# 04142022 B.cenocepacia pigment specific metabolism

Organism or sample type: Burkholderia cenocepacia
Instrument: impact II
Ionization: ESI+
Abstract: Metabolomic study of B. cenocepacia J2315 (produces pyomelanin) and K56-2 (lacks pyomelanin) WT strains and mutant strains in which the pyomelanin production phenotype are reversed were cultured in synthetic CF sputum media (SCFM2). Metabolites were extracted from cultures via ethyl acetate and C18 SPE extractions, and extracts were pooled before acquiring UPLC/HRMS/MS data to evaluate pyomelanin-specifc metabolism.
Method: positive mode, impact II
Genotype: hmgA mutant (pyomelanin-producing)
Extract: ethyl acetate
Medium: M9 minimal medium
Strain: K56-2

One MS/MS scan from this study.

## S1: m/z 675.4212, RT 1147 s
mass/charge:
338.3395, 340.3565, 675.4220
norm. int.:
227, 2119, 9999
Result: Tentative composition C40H60NaO7+. Another ion of the same compound would help confirm this.
